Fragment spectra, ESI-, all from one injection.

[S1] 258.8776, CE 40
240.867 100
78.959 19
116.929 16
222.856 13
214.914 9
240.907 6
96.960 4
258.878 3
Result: Reads as inorganic or metal-containing ion. Eluted at 554 s.

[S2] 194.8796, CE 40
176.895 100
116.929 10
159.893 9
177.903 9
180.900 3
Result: Reads as inorganic or metal-containing ion. The spectrum may be mixed. Eluted at 554 s.

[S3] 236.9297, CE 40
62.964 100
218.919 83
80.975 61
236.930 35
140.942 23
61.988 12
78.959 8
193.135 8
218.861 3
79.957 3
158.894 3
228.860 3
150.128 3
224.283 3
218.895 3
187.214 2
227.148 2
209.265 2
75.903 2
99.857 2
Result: Reads as inorganic or metal-containing ion. The spectrum may be mixed. Eluted at 554 s.

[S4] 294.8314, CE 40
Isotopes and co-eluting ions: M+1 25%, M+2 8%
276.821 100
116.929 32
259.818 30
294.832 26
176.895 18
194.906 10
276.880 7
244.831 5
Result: Reads as inorganic or metal-containing ion. Eluted at 554 s.

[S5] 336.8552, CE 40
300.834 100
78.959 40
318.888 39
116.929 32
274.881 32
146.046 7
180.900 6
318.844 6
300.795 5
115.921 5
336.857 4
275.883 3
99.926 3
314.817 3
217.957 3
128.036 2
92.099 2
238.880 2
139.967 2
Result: Reads as inorganic or metal-containing ion. The spectrum may be mixed. Eluted at 554 s.

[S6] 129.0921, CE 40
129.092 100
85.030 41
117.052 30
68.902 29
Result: C7H13O2-; most likely C7H14O2 as [M-H]-. No structure assigned. The spectrum may be mixed. Eluted at 555 s.

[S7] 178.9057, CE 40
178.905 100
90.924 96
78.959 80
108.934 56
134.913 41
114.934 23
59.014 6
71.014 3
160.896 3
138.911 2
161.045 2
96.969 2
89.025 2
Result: Reads as inorganic or metal-containing ion. The spectrum may be mixed. Eluted at 555 s.

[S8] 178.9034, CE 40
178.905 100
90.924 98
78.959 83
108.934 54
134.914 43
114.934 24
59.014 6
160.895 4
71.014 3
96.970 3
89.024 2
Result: Reads as inorganic or metal-containing ion. The spectrum may be mixed. Eluted at 555 s.

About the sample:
MS platform: Thermo Q Exactive HF-X Orbitrap
Method: negative ion data-dependent MS/MS
Run type: pooled QC
This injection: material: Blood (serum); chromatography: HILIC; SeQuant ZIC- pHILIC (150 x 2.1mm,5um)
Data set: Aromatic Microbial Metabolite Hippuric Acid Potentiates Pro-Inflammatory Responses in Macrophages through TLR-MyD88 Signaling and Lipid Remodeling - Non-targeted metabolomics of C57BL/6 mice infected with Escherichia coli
